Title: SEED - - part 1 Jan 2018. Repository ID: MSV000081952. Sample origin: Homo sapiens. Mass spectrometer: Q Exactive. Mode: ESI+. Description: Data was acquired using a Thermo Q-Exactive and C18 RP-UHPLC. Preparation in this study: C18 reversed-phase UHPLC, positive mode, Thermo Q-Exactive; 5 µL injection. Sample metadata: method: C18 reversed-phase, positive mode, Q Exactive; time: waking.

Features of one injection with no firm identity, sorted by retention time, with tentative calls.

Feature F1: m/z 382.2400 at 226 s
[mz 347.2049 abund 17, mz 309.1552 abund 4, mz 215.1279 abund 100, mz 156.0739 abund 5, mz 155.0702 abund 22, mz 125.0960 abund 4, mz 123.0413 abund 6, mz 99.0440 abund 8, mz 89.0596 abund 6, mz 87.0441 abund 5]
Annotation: By mass alone: 155.0702 C8H11O3+, 99.0440 C5H7O2+, 89.0596 C4H9O2+.

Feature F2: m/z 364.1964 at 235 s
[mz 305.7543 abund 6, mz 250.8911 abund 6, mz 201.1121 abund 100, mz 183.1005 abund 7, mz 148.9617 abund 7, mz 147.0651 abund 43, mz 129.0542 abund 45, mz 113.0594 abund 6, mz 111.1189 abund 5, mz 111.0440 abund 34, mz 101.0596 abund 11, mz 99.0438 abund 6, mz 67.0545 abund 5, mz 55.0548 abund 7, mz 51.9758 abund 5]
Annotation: [M+NH4]+ of C16H26O8; best candidate, uncertain: 6-[4-(5-carboxypentanoyloxy)butoxy]-6-oxohexanoic acid, O=C(O)CCCCC(=O)OCCCCOC(=O)CCCCC(=O)O. Likely class: Carboxylic acids and derivatives. Estimated probability 0.62.
Annotated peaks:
201.1121 C10H17O4+
147.0651 C6H11O4+
129.0542 C6H9O3+
113.0594 C6H9O2+
111.0440 C6H7O2+
101.0596 C5H9O2+
99.0438 C5H7O2+
67.0545 C5H7+
55.0548 C4H7+
Ranked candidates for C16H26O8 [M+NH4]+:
0.62 6-[4-(5-carboxypentanoyloxy)butoxy]-6-oxohexanoic acid, O=C(O)CCCCC(=O)OCCCCOC(=O)CCCCC(=O)O
0.15 6-[3-(5-carboxypentanoyloxy)butoxy]-6-oxohexanoic acid, CC(CCOC(=O)CCCCC(=O)O)OC(=O)CCCCC(=O)O
0.23 something else

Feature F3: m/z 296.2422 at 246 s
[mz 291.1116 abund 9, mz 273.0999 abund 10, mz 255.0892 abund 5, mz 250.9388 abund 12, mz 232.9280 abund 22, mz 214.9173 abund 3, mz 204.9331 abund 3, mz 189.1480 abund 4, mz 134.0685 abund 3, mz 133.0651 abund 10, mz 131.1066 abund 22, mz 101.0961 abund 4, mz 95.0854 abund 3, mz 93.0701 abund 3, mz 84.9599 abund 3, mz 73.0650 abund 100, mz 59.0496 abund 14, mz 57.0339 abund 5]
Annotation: Likely formula C14H30O5 ([M+NH4]+, ion C14H34NO5+). Likely class: Organooxygen compounds. Estimated probability 0.79.
Annotated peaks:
131.1066 C7H15O2+
73.0650 C4H9O+
59.0496 C3H7O+
57.0339 C3H5O+
Ranked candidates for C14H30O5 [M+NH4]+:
0.49 1-methoxy-2-[2-[2-(2-methoxypropoxy)propoxy]propoxy]propane, COCC(C)OCC(C)OCC(C)OCC(C)OC
0.06 CCC(O)COC(C)COC(C)COC(C)COC
0.04 COCC(C)OCC(C)OC(C)COC(C)COC
0.41 something else

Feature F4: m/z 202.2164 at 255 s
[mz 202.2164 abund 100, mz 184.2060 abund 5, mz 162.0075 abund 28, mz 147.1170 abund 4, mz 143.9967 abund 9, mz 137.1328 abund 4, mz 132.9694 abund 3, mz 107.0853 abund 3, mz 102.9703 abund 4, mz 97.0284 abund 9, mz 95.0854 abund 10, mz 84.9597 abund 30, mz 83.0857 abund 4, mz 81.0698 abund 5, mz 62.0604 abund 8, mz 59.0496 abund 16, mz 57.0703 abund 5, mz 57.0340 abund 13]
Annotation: Best ion formula, uncertain: C12H28NO+.

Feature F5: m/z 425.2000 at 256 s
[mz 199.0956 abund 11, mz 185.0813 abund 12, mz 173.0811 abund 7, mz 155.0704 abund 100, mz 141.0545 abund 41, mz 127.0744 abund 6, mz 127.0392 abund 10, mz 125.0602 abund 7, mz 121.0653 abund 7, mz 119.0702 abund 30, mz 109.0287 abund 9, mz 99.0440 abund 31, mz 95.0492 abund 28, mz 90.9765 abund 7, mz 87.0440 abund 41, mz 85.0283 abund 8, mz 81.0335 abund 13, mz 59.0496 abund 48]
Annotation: Best ion formula, uncertain: C18H33O11+. Estimated probability 0.71.
Annotated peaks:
199.0956 C10H15O4+
185.0813 C9H13O4+
173.0811 C8H13O4+
155.0704 C8H11O3+
141.0545 C7H9O3+
127.0744 C7H11O2+
127.0392 C6H7O3+
125.0602 C7H9O2+
121.0653 C8H9O+
119.0702 C5H11O3+
109.0287 C6H5O2+
99.0440 C5H7O2+
95.0492 C6H7O+
87.0440 C4H7O2+
85.0283 C4H5O2+
81.0335 C5H5O+
59.0496 C3H7O+

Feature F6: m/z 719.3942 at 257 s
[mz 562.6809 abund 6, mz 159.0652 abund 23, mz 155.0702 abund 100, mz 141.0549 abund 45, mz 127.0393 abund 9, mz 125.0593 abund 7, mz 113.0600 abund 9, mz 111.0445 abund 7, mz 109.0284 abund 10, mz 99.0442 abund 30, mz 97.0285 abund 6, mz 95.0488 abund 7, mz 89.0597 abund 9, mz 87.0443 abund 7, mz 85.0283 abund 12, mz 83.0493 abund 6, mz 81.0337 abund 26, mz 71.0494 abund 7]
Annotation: By mass alone: 159.0652 C7H11O4+, 155.0702 C8H11O3+, 141.0549 C7H9O3+, 127.0393 C6H7O3+, 125.0593 C7H9O2+, 113.0600 C6H9O2+, 111.0445 C6H7O2+, 109.0284 C6H5O2+, 99.0442 C5H7O2+, 97.0285 C5H5O2+, 95.0488 C6H7O+, 89.0597 C4H9O2+, 87.0443 C4H7O2+, 85.0283 C4H5O2+, 83.0493 C5H7O+, 81.0337 C5H5O+, 71.0494 C4H7O+. Ranked ion formulas (unconfirmed): C46H55O7+ 0.43.

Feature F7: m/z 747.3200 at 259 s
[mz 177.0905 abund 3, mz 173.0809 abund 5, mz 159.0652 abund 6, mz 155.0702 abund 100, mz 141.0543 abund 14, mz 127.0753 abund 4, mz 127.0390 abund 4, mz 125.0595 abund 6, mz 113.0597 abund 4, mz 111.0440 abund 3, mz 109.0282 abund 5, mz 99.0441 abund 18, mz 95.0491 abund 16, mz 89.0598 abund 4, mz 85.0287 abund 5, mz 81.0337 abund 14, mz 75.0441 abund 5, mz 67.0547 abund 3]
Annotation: By mass alone: 173.0809 C8H13O4+, 159.0652 C7H11O4+, 155.0702 C8H11O3+, 141.0543 C7H9O3+, 125.0595 C7H9O2+, 99.0441 C5H7O2+, 95.0491 C6H7O+, 81.0337 C5H5O+. Ranked ion formulas (unconfirmed): C31H56O18P+ 0.34; C38H51O15+ 0.26; C36H52NaO15+ 0.09.

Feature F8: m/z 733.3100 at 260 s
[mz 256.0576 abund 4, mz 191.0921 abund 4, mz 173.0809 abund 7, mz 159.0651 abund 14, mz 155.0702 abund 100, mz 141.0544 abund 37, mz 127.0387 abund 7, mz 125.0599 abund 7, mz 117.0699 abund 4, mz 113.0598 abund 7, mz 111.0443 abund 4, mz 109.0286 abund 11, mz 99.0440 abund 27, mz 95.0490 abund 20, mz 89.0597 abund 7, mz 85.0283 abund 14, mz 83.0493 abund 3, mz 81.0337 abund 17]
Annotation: By mass alone: 173.0809 C8H13O4+, 159.0651 C7H11O4+, 155.0702 C8H11O3+, 141.0544 C7H9O3+, 127.0387 C6H7O3+, 125.0599 C7H9O2+, 113.0598 C6H9O2+, 109.0286 C6H5O2+, 99.0440 C5H7O2+, 95.0490 C6H7O+, 89.0597 C4H9O2+, 85.0283 C4H5O2+, 81.0337 C5H5O+. Ranked ion formulas (unconfirmed): C34H53O15S+ 0.15.

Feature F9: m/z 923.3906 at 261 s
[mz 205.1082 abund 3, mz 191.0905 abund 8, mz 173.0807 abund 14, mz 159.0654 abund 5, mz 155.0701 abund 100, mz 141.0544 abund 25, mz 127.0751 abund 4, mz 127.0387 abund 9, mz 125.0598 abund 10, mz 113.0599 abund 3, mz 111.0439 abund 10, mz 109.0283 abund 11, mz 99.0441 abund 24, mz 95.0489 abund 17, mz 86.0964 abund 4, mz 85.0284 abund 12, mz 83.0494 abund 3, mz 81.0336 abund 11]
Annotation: By mass alone: 155.0701 C8H11O3+, 141.0544 C7H9O3+, 127.0387 C6H7O3+, 125.0598 C7H9O2+, 111.0439 C6H7O2+, 109.0283 C6H5O2+, 99.0441 C5H7O2+, 95.0489 C6H7O+, 85.0284 C4H5O2+, 81.0336 C5H5O+.

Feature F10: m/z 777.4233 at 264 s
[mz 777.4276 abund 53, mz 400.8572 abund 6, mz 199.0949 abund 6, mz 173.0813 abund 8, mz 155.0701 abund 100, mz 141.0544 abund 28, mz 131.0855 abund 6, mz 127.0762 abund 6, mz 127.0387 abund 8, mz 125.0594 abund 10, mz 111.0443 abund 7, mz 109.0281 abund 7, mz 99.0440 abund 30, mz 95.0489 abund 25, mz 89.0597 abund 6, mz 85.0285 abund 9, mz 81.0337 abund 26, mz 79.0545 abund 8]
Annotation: [M+Na]+ of C36H66O16; best candidate, uncertain: OCCOCCOCCOCCOCCOCCOCCOCCOCCOCCOCCOCCOCCOCCOCCOc1ccccc1. Likely class: Phenol ethers. This ion alone may not settle the call. Estimated probability 0.67.
Annotated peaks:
777.4276 precursor
199.0949 C8H16NaO4+
173.0813 C8H13O4+
155.0701 C8H11O3+
141.0544 C7H9O3+
131.0855 C10H11+
127.0762 C7H11O2+
127.0387 C6H7O3+
125.0594 C7H9O2+
111.0443 C6H7O2+
109.0281 C6H5O2+
99.0440 C5H7O2+
95.0489 C6H7O+
89.0597 C4H9O2+
85.0285 C4H5O2+
81.0337 C5H5O+
79.0545 C6H7+

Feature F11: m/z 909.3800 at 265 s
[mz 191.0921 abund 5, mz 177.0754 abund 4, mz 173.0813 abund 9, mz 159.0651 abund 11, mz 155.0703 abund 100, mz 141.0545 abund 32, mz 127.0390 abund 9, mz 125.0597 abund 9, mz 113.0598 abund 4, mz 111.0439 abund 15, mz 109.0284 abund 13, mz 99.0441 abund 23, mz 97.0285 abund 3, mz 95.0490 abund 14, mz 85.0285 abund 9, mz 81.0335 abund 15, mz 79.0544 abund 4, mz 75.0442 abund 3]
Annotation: By mass alone: 159.0651 C7H11O4+, 155.0703 C8H11O3+, 141.0545 C7H9O3+, 127.0390 C6H7O3+, 125.0597 C7H9O2+, 111.0439 C6H7O2+, 109.0284 C6H5O2+, 99.0441 C5H7O2+, 95.0490 C6H7O+, 85.0285 C4H5O2+, 81.0335 C5H5O+.

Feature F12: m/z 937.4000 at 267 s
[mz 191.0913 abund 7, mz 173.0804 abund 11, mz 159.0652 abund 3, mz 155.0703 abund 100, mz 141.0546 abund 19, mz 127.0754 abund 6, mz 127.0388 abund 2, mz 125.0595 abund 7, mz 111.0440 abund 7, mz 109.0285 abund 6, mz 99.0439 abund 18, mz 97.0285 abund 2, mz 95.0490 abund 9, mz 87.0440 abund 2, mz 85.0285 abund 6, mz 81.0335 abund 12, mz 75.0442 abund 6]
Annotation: By mass alone: 155.0703 C8H11O3+, 141.0546 C7H9O3+, 127.0754 C7H11O2+, 125.0595 C7H9O2+, 111.0440 C6H7O2+, 109.0285 C6H5O2+, 99.0439 C5H7O2+, 95.0490 C6H7O+, 85.0285 C4H5O2+, 81.0335 C5H5O+, 75.0442 C3H7O2+.

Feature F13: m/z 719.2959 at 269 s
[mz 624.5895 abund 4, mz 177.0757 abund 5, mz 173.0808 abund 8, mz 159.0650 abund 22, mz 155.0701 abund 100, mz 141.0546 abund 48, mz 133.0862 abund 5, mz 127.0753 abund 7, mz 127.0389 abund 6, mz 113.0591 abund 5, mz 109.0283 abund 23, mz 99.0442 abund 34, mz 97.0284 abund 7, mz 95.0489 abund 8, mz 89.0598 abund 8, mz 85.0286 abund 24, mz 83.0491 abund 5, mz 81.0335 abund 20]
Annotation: By mass alone: 173.0808 C8H13O4+, 159.0650 C7H11O4+, 155.0701 C8H11O3+, 141.0546 C7H9O3+, 133.0862 C6H13O3+, 127.0753 C7H11O2+, 127.0389 C6H7O3+, 109.0283 C6H5O2+, 99.0442 C5H7O2+, 97.0284 C5H5O2+, 95.0489 C6H7O+, 89.0598 C4H9O2+, 85.0286 C4H5O2+, 83.0491 C5H7O+, 81.0335 C5H5O+.

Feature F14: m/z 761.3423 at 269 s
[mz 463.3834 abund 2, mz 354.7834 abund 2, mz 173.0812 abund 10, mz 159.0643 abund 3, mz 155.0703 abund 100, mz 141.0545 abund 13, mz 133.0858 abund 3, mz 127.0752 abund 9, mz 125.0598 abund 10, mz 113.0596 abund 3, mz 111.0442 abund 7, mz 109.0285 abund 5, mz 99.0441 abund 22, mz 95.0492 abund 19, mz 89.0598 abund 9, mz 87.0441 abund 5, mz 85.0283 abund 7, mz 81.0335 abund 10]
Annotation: By mass alone: 155.0703 C8H11O3+, 141.0545 C7H9O3+, 127.0752 C7H11O2+, 125.0598 C7H9O2+, 111.0442 C6H7O2+, 99.0441 C5H7O2+, 95.0492 C6H7O+, 89.0598 C4H9O2+, 85.0283 C4H5O2+, 81.0335 C5H5O+.

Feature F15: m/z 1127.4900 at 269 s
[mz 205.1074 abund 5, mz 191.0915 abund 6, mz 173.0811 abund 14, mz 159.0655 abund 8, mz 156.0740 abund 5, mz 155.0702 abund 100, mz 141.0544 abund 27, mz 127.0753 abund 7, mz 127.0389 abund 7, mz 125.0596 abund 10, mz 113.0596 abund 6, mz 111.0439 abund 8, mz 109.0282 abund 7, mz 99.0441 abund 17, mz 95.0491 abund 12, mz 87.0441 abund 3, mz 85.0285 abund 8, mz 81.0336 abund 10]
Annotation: [M+H]+ of C54H78O25; a weak lead is Demethyl chromomycin A4, COC(C(=O)C(O)C(C)O)C1Cc2cc3cc(OC4CC(OC5CC(O)C(OC)C(C)O5)C(OC(C)=O)C(C)O4)c(C)c(O)c3c(O)c2C(=O)C1OC1CC(OC2CC(OC3CC(C)(O)C(O)C(C)O3)C(O)C(C)O2)C(O)CO1 or something close to it. Estimated probability 0.51.
Annotated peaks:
205.1074 C9H17O5+
191.0915 C8H15O5+
173.0811 C8H13O4+
159.0655 C7H11O4+
155.0702 C8H11O3+
141.0544 C7H9O3+
127.0753 C7H11O2+
127.0389 C6H7O3+
125.0596 C7H9O2+
113.0596 C6H9O2+
111.0439 C6H7O2+
109.0282 C6H5O2+
99.0441 C5H7O2+
95.0491 C6H7O+
85.0285 C4H5O2+
81.0336 C5H5O+

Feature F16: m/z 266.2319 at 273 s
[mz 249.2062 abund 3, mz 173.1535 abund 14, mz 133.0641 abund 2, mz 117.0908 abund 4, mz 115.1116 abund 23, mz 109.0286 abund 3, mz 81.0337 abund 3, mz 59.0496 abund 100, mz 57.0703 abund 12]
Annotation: [M+NH4]+ of C13H28O4; a weak lead is Tri(propylene glycol) butyl ether, CCCCOCC(C)OCC(C)OCC(C)O or something close to it. Likely class: Organooxygen compounds. Estimated probability 0.56.
Annotated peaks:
173.1535 C10H21O2+
115.1116 C7H15O+
59.0496 C3H7O+
57.0703 C4H9+
Ranked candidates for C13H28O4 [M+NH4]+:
0.37 Tri(propylene glycol) butyl ether, CCCCOCC(C)OCC(C)OCC(C)O
0.14 3-[3-(3-butoxypropoxy)propoxy]propan-1-ol, CCCCOCCCOCCCOCCCO
0.49 something else

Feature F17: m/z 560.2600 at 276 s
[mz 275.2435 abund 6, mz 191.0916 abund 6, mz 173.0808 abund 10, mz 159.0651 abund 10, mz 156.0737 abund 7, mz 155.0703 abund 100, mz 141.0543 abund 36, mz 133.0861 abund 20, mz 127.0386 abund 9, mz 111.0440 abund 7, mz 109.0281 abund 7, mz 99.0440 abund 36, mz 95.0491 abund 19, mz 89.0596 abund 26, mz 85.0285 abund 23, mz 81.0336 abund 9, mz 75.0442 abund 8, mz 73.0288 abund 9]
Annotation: By mass alone: 173.0808 C8H13O4+, 159.0651 C7H11O4+, 155.0703 C8H11O3+, 141.0543 C7H9O3+, 133.0861 C6H13O3+, 127.0386 C6H7O3+, 111.0440 C6H7O2+, 109.0281 C6H5O2+, 99.0440 C5H7O2+, 95.0491 C6H7O+, 89.0596 C4H9O2+, 85.0285 C4H5O2+, 81.0336 C5H5O+, 75.0442 C3H7O2+, 73.0288 C3H5O2+. Possible markers: 133.0861 (polyethylene glycol unit), 89.0596 (polyethylene glycol unit). Ranked ion formulas (unconfirmed): C28H38N3O9+ 0.39.

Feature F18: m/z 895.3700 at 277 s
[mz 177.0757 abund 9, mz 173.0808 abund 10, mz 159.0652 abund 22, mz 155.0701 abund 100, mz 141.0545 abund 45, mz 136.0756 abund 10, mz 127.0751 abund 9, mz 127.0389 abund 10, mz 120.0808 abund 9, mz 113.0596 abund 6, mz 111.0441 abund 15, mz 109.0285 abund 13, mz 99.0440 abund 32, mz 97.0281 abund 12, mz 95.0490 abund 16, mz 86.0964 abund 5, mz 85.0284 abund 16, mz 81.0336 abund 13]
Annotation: By mass alone: 173.0808 C8H13O4+, 159.0652 C7H11O4+, 155.0701 C8H11O3+, 141.0545 C7H9O3+, 136.0756 C8H10NO+, 127.0751 C7H11O2+, 127.0389 C6H7O3+, 120.0808 C8H10N+, 113.0596 C6H9O2+, 111.0441 C6H7O2+, 109.0285 C6H5O2+, 99.0440 C5H7O2+, 97.0281 C5H5O2+, 95.0490 C6H7O+, 86.0964 C5H12N+, 85.0284 C4H5O2+, 81.0336 C5H5O+.

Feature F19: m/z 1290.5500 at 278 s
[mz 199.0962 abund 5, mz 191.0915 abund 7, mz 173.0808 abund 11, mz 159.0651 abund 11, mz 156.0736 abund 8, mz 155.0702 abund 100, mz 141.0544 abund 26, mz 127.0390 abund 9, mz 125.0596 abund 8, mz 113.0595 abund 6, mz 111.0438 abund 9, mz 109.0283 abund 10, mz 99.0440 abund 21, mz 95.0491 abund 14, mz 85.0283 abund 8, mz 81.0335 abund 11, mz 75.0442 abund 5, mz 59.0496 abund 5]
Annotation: By mass alone: 173.0808 C8H13O4+, 159.0651 C7H11O4+, 155.0702 C8H11O3+, 141.0544 C7H9O3+, 127.0390 C6H7O3+, 125.0596 C7H9O2+, 113.0595 C6H9O2+, 111.0438 C6H7O2+, 109.0283 C6H5O2+, 99.0440 C5H7O2+, 95.0491 C6H7O+, 85.0283 C4H5O2+, 81.0335 C5H5O+, 75.0442 C3H7O2+, 59.0496 C3H7O+.

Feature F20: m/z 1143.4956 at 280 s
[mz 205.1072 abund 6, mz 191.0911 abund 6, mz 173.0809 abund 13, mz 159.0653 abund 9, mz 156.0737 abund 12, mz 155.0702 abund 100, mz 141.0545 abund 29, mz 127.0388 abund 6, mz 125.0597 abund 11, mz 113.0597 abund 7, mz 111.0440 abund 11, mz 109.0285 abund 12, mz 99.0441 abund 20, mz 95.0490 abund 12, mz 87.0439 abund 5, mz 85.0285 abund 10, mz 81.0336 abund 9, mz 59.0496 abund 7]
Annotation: By mass alone: 173.0809 C8H13O4+, 159.0653 C7H11O4+, 155.0702 C8H11O3+, 141.0545 C7H9O3+, 127.0388 C6H7O3+, 125.0597 C7H9O2+, 113.0597 C6H9O2+, 111.0440 C6H7O2+, 109.0285 C6H5O2+, 99.0441 C5H7O2+, 95.0490 C6H7O+, 87.0439 C4H7O2+, 85.0285 C4H5O2+, 81.0336 C5H5O+, 59.0496 C3H7O+.

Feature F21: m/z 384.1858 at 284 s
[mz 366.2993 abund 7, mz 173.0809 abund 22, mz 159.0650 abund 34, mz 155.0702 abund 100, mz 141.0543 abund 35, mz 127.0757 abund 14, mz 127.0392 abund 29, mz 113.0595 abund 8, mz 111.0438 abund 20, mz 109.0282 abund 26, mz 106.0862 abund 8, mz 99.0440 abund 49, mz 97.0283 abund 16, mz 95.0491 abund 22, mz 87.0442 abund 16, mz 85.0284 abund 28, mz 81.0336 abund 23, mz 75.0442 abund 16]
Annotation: Likely formula C15H26O10 ([M+NH4]+, ion C15H30NO10+). Estimated probability 0.86.
Annotated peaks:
173.0809 C8H13O4+
159.0650 C7H11O4+
155.0702 C8H11O3+
141.0543 C7H9O3+
127.0757 C7H11O2+
127.0392 C6H7O3+
113.0595 C6H9O2+
111.0438 C6H7O2+
109.0282 C6H5O2+
99.0440 C5H7O2+
97.0283 C5H5O2+
95.0491 C6H7O+
87.0442 C4H7O2+
85.0284 C4H5O2+
81.0336 C5H5O+
75.0442 C3H7O2+

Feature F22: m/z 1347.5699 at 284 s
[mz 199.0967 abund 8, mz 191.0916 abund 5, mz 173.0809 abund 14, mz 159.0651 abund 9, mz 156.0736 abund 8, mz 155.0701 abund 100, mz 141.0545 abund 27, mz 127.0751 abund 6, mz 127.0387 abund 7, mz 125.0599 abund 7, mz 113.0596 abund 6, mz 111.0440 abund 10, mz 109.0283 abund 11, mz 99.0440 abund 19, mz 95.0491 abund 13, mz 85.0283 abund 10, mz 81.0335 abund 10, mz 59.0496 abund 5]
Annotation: By mass alone: 173.0809 C8H13O4+, 159.0651 C7H11O4+, 155.0701 C8H11O3+, 141.0545 C7H9O3+, 127.0751 C7H11O2+, 127.0387 C6H7O3+, 125.0599 C7H9O2+, 113.0596 C6H9O2+, 111.0440 C6H7O2+, 109.0283 C6H5O2+, 99.0440 C5H7O2+, 95.0491 C6H7O+, 85.0283 C4H5O2+, 81.0335 C5H5O+, 59.0496 C3H7O+.

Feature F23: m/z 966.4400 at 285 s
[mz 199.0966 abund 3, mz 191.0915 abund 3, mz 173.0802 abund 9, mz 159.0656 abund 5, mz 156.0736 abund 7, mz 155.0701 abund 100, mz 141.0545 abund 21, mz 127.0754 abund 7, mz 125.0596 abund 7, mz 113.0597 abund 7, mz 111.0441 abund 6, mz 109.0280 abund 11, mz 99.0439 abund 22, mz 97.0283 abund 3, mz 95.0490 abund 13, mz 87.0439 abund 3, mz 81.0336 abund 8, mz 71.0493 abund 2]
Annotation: By mass alone: 155.0701 C8H11O3+, 141.0545 C7H9O3+, 127.0754 C7H11O2+, 125.0596 C7H9O2+, 113.0597 C6H9O2+, 111.0441 C6H7O2+, 109.0280 C6H5O2+, 99.0439 C5H7O2+, 95.0490 C6H7O+, 81.0336 C5H5O+.

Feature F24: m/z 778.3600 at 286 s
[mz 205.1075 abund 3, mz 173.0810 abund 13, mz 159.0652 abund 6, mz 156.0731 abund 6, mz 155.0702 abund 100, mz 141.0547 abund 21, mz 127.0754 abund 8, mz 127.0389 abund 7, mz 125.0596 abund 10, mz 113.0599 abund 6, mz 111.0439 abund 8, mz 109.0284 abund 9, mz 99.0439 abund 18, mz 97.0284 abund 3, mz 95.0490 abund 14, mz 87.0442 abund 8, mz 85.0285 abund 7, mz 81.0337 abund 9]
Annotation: By mass alone: 173.0810 C8H13O4+, 159.0652 C7H11O4+, 155.0702 C8H11O3+, 141.0547 C7H9O3+, 127.0754 C7H11O2+, 127.0389 C6H7O3+, 125.0596 C7H9O2+, 113.0599 C6H9O2+, 111.0439 C6H7O2+, 109.0284 C6H5O2+, 99.0439 C5H7O2+, 95.0490 C6H7O+, 87.0442 C4H7O2+, 85.0285 C4H5O2+, 81.0337 C5H5O+.

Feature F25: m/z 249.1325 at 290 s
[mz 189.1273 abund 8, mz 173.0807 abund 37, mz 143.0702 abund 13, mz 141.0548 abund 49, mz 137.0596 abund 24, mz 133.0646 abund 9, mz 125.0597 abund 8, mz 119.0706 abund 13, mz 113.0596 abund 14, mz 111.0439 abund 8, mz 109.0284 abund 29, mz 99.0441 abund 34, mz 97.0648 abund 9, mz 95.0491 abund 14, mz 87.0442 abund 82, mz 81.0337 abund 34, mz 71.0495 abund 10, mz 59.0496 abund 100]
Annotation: Best ion formula, uncertain: C11H21O6+. Estimated probability 0.85.
Annotated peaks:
173.0807 C8H13O4+
143.0702 C7H11O3+
137.0596 C8H9O2+
133.0646 C9H9O+
125.0597 C7H9O2+
119.0706 C5H11O3+
113.0596 C6H9O2+
111.0439 C6H7O2+
109.0284 C6H5O2+
99.0441 C5H7O2+
97.0648 C6H9O+
95.0491 C6H7O+
87.0442 C4H7O2+
81.0337 C5H5O+
71.0495 C4H7O+
59.0496 C3H7O+
